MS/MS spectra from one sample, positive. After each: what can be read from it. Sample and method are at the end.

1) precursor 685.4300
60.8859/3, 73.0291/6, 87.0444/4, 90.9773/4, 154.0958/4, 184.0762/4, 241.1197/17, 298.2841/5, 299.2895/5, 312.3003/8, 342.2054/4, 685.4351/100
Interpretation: Tentative composition C42H63NaO4P+. This ion alone may not settle the call. Retention 431 s.

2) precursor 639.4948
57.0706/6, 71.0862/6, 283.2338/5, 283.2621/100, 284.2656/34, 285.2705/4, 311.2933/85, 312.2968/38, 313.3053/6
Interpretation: Small ions: 71.0862 C5H11+, 57.0706 C4H9+. Retention 418 s.

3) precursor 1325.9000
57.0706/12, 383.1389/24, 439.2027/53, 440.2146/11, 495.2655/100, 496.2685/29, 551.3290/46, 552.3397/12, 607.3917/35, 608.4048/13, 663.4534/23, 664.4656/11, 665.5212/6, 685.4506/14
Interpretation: [2M+H]+ of C42H63O4P, probably Tris(2,4-di-tert-butylphenyl)phosphate, CC(C)(C)c1ccc(OP(=O)(Oc2ccc(C(C)(C)C)cc2C(C)(C)C)Oc2ccc(C(C)(C)C)cc2C(C)(C)C)c(C(C)(C)C)c1. Likely class: Organic phosphoric acids and derivatives. This ion alone may not settle the call. (p = 0.77). Retention 436 s.
Peak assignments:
  57.0706: C4H9+ (*C(C)(C)C)
  440.2146: C33H28O+•

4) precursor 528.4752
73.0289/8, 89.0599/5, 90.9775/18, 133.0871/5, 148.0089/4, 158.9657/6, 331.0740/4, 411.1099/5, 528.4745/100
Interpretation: Small ions: 89.0599 C4H9O2+, 73.0289 C3H5O2+. Often a marker: 89.0599 (polyethylene glycol unit); isomers are possible. Retention 429 s.

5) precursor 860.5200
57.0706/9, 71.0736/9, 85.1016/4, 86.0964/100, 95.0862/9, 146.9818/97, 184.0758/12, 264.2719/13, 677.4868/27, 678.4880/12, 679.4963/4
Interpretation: Small ions: 95.0862 C7H11+, 86.0964 C5H12N+, 57.0706 C4H9+. Retention 406 s.

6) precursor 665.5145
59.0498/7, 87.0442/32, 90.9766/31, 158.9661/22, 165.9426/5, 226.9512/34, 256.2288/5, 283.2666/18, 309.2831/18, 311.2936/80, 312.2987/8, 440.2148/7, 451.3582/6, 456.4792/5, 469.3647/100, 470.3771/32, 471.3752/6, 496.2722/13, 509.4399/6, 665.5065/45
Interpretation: Small ions: 87.0442 C4H7O2+, 59.0498 C3H7O+. Retention 431 s.

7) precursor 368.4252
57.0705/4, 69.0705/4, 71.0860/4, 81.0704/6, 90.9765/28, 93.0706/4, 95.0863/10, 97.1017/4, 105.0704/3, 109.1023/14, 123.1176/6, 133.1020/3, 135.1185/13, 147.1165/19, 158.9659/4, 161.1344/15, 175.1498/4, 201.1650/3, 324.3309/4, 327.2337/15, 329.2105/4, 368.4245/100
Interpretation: Tentative composition C25H54N+. The call may need more than this one scan. Retention 432 s.

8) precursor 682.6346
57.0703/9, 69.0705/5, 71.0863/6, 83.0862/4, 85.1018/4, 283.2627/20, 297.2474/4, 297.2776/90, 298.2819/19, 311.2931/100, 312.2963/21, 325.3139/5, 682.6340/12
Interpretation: Tentative composition C42H84NO5+. (p = 0.64). Retention 424 s.
Peak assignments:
  57.0703: C4H9+
  69.0705: C5H9+
  71.0863: C5H11+
  83.0862: C6H11+
  85.1018: C6H13+
  283.2627: C18H35O2+
  297.2776: C19H37O2+
  311.2931: C20H39O2+
  682.6340: C42H84NO5+ precursor
Possible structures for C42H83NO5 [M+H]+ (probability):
  CCCCCCCCCCCCCCCCCC(=O)OCCN(CCO)CCOC(=O)CCCCCCCCCCCCCCCCC 0.30
  not listed 0.70

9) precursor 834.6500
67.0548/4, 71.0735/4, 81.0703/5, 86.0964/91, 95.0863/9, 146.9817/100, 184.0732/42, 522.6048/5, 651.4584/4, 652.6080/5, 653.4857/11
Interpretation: Small ions: 95.0863 C7H11+, 86.0964 C5H12N+. Retention 444 s.

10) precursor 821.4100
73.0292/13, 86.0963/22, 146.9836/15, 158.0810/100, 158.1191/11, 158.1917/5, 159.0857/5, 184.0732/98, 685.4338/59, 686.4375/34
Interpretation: Small ions: 86.0963 C5H12N+, 73.0292 C3H5O2+. Retention 436 s.

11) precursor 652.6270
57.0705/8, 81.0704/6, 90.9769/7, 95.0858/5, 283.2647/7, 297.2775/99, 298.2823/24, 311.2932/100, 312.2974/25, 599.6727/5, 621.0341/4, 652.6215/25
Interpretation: Tentative composition C41H82NO4+. Retention 429 s.
Peak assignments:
  57.0705: C4H9+
  81.0704: C6H9+
  95.0858: C7H11+
  283.2647: C18H35O2+
  297.2775: C19H37O2+
  311.2932: C20H39O2+
  652.6215: C41H82NO4+ precursor

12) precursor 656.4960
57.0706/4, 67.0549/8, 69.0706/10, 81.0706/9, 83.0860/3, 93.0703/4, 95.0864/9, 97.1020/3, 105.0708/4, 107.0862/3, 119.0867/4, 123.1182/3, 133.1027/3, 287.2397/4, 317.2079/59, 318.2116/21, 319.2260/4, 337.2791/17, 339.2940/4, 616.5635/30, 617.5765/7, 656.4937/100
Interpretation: Small ions: 105.0708 C8H9+, 97.1020 C7H13+, 95.0864 C7H11+, 93.0703 C7H9+, 83.0860 C6H11+, 81.0706 C6H9+, 69.0706 C5H9+, 67.0549 C5H7+, 57.0706 C4H9+. Retention 409 s.

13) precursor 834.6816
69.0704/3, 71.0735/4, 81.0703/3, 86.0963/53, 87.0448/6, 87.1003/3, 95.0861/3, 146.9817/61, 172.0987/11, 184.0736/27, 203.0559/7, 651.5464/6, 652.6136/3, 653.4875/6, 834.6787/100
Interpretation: Small ions: 95.0861 C7H11+, 87.0448 C4H7O2+, 86.0963 C5H12N+, 81.0703 C6H9+, 69.0704 C5H9+. Retention 432 s.

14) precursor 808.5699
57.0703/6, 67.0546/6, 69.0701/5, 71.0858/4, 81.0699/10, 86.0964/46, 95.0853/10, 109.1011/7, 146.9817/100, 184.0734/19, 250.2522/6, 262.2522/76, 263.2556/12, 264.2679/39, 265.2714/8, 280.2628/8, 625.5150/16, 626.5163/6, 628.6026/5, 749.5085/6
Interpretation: Tentative composition C42H83NO11P+. The call may need more than this one scan. (p = 0.55). Retention 433 s.
Peak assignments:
  57.0703: C4H9+
  67.0546: C5H7+
  69.0701: C5H9+
  71.0858: C5H11+
  81.0699: C6H9+
  86.0964: C5H12N+
  95.0853: C7H11+
  109.1011: C8H13+
  184.0734: C5H15NO4P+
  250.2522: C17H32N+
  262.2522: C18H32N+
  264.2679: C18H34N+
  280.2628: C18H34NO+
Possible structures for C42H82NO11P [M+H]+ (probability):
  CCCCCCCCCCCCCCCC(=O)OCC(COP(=O)([O-])OCC[N+](C)(C)C)OC(=O)CCCCCCCC1OOC(CCCCCCCC)O1 0.18
  not listed 0.82

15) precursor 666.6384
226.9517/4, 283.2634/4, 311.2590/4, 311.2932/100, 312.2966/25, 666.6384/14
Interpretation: Tentative composition C42H84NO4+. (p = 0.64). Retention 451 s.
Peak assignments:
  283.2634: C18H35O2+
  311.2590: C19H35O3+
  311.2932: C20H39O2+
  666.6384: C42H84NO4+ precursor
Possible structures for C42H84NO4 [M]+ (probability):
  dimethylbis[2-(octadecanoyloxy)ethyl]azanium, CCCCCCCCCCCCCCCCCC(=O)OCC[N+](C)(C)CCOC(=O)CCCCCCCCCCCCCCCCC 0.30
  not listed 0.70

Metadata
Source: Homo sapiens
MS platform: Q Exactive
Preparation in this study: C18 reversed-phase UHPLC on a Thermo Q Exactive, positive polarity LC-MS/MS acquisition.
Material: blood plasma
Method: C18 RP-UHPLC, positive mode, Q Exactive
Title: ONR HumanStudy
Accession: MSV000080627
